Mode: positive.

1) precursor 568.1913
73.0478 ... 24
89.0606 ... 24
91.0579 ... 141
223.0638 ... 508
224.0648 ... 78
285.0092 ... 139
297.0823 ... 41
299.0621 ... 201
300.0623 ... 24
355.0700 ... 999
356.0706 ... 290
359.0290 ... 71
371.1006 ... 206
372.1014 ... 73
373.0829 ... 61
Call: Reads as siloxane background ion. tR 21.0 min.

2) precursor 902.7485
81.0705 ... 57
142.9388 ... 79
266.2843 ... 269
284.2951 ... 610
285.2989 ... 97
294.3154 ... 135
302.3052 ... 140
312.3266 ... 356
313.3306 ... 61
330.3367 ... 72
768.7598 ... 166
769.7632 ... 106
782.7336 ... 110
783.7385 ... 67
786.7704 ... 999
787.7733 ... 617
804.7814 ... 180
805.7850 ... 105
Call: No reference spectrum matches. Formula: undetermined. Small ions: 81.0705 C6H9+. tR 20.8 min.

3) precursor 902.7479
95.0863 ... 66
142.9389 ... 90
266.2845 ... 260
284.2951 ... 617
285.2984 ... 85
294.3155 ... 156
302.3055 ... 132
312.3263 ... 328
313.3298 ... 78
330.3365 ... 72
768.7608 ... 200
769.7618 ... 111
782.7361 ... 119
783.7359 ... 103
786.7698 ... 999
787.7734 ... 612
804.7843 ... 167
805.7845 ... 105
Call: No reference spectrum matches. Formula: undetermined. Small ions: 95.0863 C7H11+. tR 21.1 min.

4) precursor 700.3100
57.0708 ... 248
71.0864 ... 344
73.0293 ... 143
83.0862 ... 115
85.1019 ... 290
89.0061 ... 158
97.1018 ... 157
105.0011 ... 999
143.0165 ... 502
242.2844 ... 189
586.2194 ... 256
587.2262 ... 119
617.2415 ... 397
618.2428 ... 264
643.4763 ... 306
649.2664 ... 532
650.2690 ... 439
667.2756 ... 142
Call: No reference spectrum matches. Formula: undetermined. Small ions: 97.1018 C7H13+, 85.1019 C6H13+, 83.0862 C6H11+, 73.0293 C3H5O2+, 71.0864 C5H11+, 57.0708 C4H9+. tR 20.8 min.

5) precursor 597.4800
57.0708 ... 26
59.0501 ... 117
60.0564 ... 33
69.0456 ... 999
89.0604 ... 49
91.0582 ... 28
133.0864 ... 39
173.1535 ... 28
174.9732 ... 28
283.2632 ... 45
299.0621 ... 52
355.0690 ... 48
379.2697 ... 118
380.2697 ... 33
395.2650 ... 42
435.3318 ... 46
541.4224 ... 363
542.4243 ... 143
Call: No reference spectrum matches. Formula: undetermined. Precursor loses C4H8 to 541.4224. Small ions: 69.0456 C3H5N2+, 59.0501 C3H7O+. tR 21.1 min.

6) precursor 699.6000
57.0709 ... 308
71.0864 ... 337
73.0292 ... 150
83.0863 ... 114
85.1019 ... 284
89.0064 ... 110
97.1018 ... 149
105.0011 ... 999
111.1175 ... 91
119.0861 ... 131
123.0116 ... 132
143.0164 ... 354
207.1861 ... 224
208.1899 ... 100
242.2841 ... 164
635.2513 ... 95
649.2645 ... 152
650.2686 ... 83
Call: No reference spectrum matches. Formula: undetermined. Small ions: 119.0861 C9H11+, 111.1175 C8H15+, 97.1018 C7H13+, 85.1019 C6H13+, 83.0863 C6H11+, 73.0292 C3H5O2+, 71.0864 C5H11+, 57.0709 C4H9+. tR 20.8 min.

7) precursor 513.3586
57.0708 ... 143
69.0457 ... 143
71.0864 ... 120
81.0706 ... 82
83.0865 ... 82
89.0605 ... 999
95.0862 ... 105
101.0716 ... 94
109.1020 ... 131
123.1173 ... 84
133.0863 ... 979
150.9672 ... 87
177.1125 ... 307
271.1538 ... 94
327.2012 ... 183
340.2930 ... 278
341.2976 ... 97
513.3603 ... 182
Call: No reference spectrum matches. Formula: undetermined. Small ions: 123.1173 C9H15+, 109.1020 C8H13+, 101.0716 C4H9N2O+, 95.0862 C7H11+, 89.0605 C4H9O2+, 83.0865 C6H11+, 81.0706 C6H9+, 71.0864 C5H11+, 69.0457 C3H5N2+, 57.0708 C4H9+. Often a marker: 89.0605 (polyethylene glycol unit); isomers are possible. tR 21.2 min.

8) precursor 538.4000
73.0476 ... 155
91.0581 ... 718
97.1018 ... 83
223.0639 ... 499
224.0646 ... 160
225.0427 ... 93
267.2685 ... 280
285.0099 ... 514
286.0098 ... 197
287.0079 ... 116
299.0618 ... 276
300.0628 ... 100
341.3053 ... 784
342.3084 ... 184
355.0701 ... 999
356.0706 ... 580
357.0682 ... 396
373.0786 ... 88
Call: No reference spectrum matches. Formula: undetermined. Small ions: 97.1018 C7H13+. tR 21.0 min.

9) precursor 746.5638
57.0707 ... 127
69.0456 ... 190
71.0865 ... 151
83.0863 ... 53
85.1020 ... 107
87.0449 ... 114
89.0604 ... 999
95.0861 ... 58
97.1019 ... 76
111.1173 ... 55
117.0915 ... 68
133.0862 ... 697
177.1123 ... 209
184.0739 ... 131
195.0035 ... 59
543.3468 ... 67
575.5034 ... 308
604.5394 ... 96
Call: Likely formula C37H76O13 ([M+NH4]+, ion C37H80NO13+). Likely class: Organooxygen compounds. tR 20.9 min.
Possible structures for C37H76O13 [M+NH4]+ (probability): CCCCCCCCCCCCCOCCOCCOCCOCCOCCOCCOCCOCCOCCOCCOCCOCCO, p=48% | not listed, p=52%
Annotated peaks: 57.0707: C4H9+ | 71.0865: C5H11+ | 83.0863: C6H11+ | 85.1020: C6H13+ | 87.0449: C4H7O2+ | 89.0604: C4H9O2+ | 95.0861: C7H11+ | 97.1019: C7H13+ | 111.1173: C8H15+ | 117.0915: C6H13O2+ | 133.0862: C6H13O3+ | 177.1123: C8H17O4+ | 184.0739: C9H12O4+•

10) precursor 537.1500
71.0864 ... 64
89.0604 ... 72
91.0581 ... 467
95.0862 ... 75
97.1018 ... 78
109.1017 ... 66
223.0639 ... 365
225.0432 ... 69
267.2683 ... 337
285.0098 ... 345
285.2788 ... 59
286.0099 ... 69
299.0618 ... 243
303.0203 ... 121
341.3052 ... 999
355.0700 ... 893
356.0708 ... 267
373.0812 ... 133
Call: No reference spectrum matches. Formula: undetermined. Small ions: 109.1017 C8H13+, 97.1018 C7H13+, 95.0862 C7H11+, 89.0604 C4H9O2+, 71.0864 C5H11+. tR 20.9 min.

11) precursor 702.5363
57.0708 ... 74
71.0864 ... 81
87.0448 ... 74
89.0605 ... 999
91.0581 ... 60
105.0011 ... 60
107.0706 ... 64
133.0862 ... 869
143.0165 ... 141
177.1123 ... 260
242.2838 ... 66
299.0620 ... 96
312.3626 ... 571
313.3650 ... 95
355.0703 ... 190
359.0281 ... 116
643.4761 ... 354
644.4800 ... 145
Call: Best ion formula, uncertain: C35H76NO12+. Likely class: Organooxygen compounds. tR 20.8 min.
Annotated peaks: 57.0708: C4H9+ | 71.0864: C5H11+ | 87.0448: C4H7O2+ | 89.0605: C4H9O2+ | 107.0706: C4H11O3+ | 133.0862: C6H13O3+ | 177.1123: C8H17O4+ | 242.2838: C16H36N+ | 312.3626: C21H46N+

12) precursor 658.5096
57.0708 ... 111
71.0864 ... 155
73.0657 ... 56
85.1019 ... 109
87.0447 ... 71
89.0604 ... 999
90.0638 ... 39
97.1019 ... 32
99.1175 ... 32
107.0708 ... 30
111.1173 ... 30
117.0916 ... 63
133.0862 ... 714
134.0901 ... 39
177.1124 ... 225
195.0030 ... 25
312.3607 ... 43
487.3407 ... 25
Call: Tentatively C13-Alcohol-10-ethoxylate, CCCCCCCCCCCCCOCCOCCOCCOCCOCCOCCOCCOCCOCCOCCO or a related isomer (C33H68O11, [M+NH4]+). Likely class: Organooxygen compounds. tR 21.1 min.
Possible structures for C33H68O11 [M+NH4]+ (probability): C13-Alcohol-10-ethoxylate, CCCCCCCCCCCCCOCCOCCOCCOCCOCCOCCOCCOCCOCCOCCO, p=21% | CC(C)CCCCCCCCCCOCCOCCOCCOCCOCCOCCOCCOCCOCCOCCO, p=4% | not listed, p=75%
Annotated peaks: 57.0708: C4H9+ | 71.0864: C5H11+ | 73.0657: C4H9O+ | 85.1019: C6H13+ | 87.0447: C4H7O2+ | 89.0604: C4H9O2+ | 117.0916: C6H13O2+ | 133.0862: C6H13O3+ | 177.1124: C8H17O4+

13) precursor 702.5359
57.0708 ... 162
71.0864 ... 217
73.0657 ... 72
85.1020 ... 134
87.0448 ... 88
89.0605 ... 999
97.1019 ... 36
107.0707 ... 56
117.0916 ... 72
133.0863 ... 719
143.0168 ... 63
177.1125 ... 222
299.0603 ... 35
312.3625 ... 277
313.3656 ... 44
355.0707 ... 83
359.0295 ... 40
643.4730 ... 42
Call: Best ion formula, uncertain: C35H76NO12+. A better scan would help confirm this. tR 21.0 min.
Annotated peaks: 57.0708: C4H9+ | 71.0864: C5H11+ | 73.0657: C4H9O+ | 85.1020: C6H13+ | 87.0448: C4H7O2+ | 89.0605: C4H9O2+ | 107.0707: C4H11O3+ | 117.0916: C6H13O2+ | 133.0863: C6H13O3+ | 177.1125: C8H17O4+ | 312.3625: C21H46N+

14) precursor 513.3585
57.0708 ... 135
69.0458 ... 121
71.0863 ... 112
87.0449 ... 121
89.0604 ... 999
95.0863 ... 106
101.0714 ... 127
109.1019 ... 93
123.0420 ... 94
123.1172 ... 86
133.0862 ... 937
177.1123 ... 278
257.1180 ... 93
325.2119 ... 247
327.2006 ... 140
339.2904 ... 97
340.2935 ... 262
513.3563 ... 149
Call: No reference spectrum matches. Formula: undetermined. Small ions: 123.1172 C9H15+, 109.1019 C8H13+, 101.0714 C4H9N2O+, 95.0863 C7H11+, 89.0604 C4H9O2+, 87.0449 C4H7O2+, 71.0863 C5H11+, 69.0458 C3H5N2+, 57.0708 C4H9+. Often a marker: 89.0604 (polyethylene glycol unit); isomers are possible. tR 20.8 min.

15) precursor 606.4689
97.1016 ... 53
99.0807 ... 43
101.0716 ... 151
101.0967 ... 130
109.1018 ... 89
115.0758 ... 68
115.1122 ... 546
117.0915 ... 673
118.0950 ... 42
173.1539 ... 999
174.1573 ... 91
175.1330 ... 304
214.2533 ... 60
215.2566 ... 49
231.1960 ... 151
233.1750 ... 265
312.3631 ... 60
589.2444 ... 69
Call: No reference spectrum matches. Formula candidates: C36H64NO6+ (79% of fragment height). Small ions: 109.1018 C8H13+, 101.0716 C4H9N2O+, 97.1016 C7H13+. tR 20.9 min.

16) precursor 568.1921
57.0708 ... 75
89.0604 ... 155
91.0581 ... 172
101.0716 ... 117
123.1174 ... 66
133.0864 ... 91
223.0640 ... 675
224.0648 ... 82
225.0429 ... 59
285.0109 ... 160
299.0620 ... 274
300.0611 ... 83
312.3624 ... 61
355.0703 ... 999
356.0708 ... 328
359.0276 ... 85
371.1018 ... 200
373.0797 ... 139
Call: Reads as siloxane background ion. tR 20.9 min.

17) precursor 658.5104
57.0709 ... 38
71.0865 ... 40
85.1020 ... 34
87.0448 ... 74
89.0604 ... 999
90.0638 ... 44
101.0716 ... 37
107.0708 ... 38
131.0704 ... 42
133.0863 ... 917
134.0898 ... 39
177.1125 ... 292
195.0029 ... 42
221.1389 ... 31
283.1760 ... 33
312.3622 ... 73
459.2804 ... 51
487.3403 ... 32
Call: Likely formula C33H68O11 ([M+NH4]+, ion C33H72NO11+). Likely class: Organooxygen compounds. tR 20.9 min.
Possible structures for C33H68O11 [M+NH4]+ (probability): C13-Alcohol-10-ethoxylate, CCCCCCCCCCCCCOCCOCCOCCOCCOCCOCCOCCOCCOCCOCCO, p=23% | CCCCCCCCCCCC(C)OCCOCCOCCOCCOCCOCCOCCOCCOCCOCCO, p=20% | CC(C)CCCCCCCCCCOCCOCCOCCOCCOCCOCCOCCOCCOCCOCCO, p=5% | not listed, p=52%
Annotated peaks: 87.0448: C4H7O2+ | 89.0604: C4H9O2+ | 131.0704: C6H11O3+ | 133.0863: C6H13O3+ | 177.1125: C8H17O4+ | 312.3622: C21H46N+ | 459.2804: C20H43O11+

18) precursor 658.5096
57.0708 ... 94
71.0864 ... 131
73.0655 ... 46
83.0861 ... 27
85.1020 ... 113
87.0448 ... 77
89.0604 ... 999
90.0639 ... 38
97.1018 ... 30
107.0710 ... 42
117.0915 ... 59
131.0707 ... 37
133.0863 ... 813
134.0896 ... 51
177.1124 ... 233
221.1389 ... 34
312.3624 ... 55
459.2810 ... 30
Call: Tentatively C13-Alcohol-10-ethoxylate, CCCCCCCCCCCCCOCCOCCOCCOCCOCCOCCOCCOCCOCCOCCO or a related isomer (C33H68O11, [M+NH4]+). Likely class: Organooxygen compounds. tR 21.0 min.
Possible structures for C33H68O11 [M+NH4]+ (probability): C13-Alcohol-10-ethoxylate, CCCCCCCCCCCCCOCCOCCOCCOCCOCCOCCOCCOCCOCCOCCO, p=21% | CC(C)CCCCCCCCCCOCCOCCOCCOCCOCCOCCOCCOCCOCCOCCO, p=4% | not listed, p=75%
Annotated peaks: 57.0708: C4H9+ | 71.0864: C5H11+ | 73.0655: C4H9O+ | 85.1020: C6H13+ | 87.0448: C4H7O2+ | 89.0604: C4H9O2+ | 107.0710: C4H11O3+ | 117.0915: C6H13O2+ | 133.0863: C6H13O3+ | 177.1124: C8H17O4+ | 312.3624: C21H46N+

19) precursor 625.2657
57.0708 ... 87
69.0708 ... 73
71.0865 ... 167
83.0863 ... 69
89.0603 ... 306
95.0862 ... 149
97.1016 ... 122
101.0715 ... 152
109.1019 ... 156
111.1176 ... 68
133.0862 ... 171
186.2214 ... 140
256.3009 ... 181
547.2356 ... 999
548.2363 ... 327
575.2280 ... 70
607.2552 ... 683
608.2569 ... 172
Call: Best ion formula, uncertain: C35H37N4O7+. tR 20.8 min.
Annotated peaks: 57.0708: C4H9+ | 69.0708: C5H9+ | 71.0865: C5H11+ | 83.0863: C6H11+ | 95.0862: C7H11+ | 97.1016: C7H13+ | 101.0715: C4H9N2O+ | 109.1019: C8H13+ | 111.1176: C8H15+ | 547.2356: C33H31N4O4+ loss of C2H6O3 | 575.2280: C34H31N4O5+ loss of CH6O2 | 607.2552: C35H35N4O6+ loss of H2O

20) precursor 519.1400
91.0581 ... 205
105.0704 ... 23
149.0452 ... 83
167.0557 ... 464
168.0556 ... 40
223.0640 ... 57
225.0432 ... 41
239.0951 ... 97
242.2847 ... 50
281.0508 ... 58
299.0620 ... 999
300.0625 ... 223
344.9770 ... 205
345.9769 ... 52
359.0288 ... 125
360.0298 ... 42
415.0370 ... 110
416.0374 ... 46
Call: Reads as siloxane background ion. tR 20.9 min.

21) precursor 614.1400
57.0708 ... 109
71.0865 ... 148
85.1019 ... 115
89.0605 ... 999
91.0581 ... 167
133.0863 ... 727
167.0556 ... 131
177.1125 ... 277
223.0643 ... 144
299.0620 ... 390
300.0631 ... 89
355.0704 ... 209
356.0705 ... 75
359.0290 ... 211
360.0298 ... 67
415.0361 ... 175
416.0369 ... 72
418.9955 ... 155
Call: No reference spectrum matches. Formula: undetermined. Small ions: 89.0605 C4H9O2+, 85.1019 C6H13+, 71.0865 C5H11+, 57.0708 C4H9+. Often a marker: 89.0605 (polyethylene glycol unit); isomers are possible. tR 21.2 min.

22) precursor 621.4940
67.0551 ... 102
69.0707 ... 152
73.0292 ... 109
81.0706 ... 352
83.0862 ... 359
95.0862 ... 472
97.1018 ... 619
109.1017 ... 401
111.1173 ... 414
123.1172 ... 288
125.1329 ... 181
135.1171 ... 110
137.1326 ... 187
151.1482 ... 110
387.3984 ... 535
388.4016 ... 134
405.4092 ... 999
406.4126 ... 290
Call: Ion formula C34H69O9+; adduct and structure open. Likely class: Fatty Acyls. tR 20.8 min.
Annotated peaks: 67.0551: C5H7+ | 69.0707: C5H9+ | 73.0292: C3H5O2+ | 81.0706: C6H9+ | 83.0862: C6H11+ | 95.0862: C7H11+ | 97.1018: C7H13+ | 109.1017: C8H13+ | 111.1173: C8H15+ | 123.1172: C9H15+ | 125.1329: C9H17+ | 135.1171: C10H15+ | 137.1326: C10H17+ | 151.1482: C11H19+

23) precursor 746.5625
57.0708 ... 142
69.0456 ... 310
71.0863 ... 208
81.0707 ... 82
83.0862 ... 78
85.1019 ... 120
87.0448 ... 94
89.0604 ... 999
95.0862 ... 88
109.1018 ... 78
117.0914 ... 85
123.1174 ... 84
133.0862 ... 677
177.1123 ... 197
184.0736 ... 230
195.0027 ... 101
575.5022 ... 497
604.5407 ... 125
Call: Likely formula C37H76O13 ([M+NH4]+, ion C37H80NO13+). A better scan would help confirm this. tR 21.1 min.
Possible structures for C37H76O13 [M+NH4]+ (probability): CCCCCCCCCCCCCOCCOCCOCCOCCOCCOCCOCCOCCOCCOCCOCCOCCO, p=27% | not listed, p=73%
Annotated peaks: 57.0708: C4H9+ | 71.0863: C5H11+ | 81.0707: C6H9+ | 83.0862: C6H11+ | 85.1019: C6H13+ | 87.0448: C4H7O2+ | 89.0604: C4H9O2+ | 95.0862: C7H11+ | 109.1018: C8H13+ | 117.0914: C6H13O2+ | 123.1174: C9H15+ | 133.0862: C6H13O3+ | 177.1123: C8H17O4+ | 184.0736: C9H12O4+•

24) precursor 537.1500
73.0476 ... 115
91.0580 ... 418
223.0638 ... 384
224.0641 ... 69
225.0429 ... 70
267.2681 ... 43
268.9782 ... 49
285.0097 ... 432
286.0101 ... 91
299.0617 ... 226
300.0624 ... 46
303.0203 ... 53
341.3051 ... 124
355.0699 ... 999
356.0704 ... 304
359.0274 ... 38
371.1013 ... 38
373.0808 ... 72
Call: Reads as siloxane background ion. tR 21.0 min.

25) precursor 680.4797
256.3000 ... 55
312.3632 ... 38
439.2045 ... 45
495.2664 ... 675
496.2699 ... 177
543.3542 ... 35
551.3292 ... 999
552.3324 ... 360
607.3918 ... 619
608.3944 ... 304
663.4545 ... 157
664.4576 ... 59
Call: Likely Tris(2,4-di-tert-butylphenyl)phosphate, CC(C)(C)c1ccc(OP(=O)(Oc2ccc(C(C)(C)C)cc2C(C)(C)C)Oc2ccc(C(C)(C)C)cc2C(C)(C)C)c(C(C)(C)C)c1 (C42H63O4P, [M+NH4]+). Likely class: Organic phosphoric acids and derivatives. tR 21.1 min.
Possible structures for C42H63O4P [M+NH4]+ (probability): Tris(2,4-di-tert-butylphenyl)phosphate, CC(C)(C)c1ccc(OP(=O)(Oc2ccc(C(C)(C)C)cc2C(C)(C)C)Oc2ccc(C(C)(C)C)cc2C(C)(C)C)c(C(C)(C)C)c1, p=79% | not listed, p=21%
Annotated peaks: 256.3000: C17H38N+ | 439.2045: C26H32O4P+ | 495.2664: C30H40O4P+ | 551.3292: C34H48O4P+ | 607.3918: C38H56O4P+ loss of C4H11N | 663.4545: C42H64O4P+ loss of NH3

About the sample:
Species: Nostoc punctiforme
Instrument: Q Exactive
Preparation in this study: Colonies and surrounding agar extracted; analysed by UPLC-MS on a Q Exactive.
Sample metadata: genotype: pks2 knockout; extract: colony and surrounding agar; strain: ATCC 29133 (PCC 73102)
Study: Nostoc punctiforme ATCC 29133
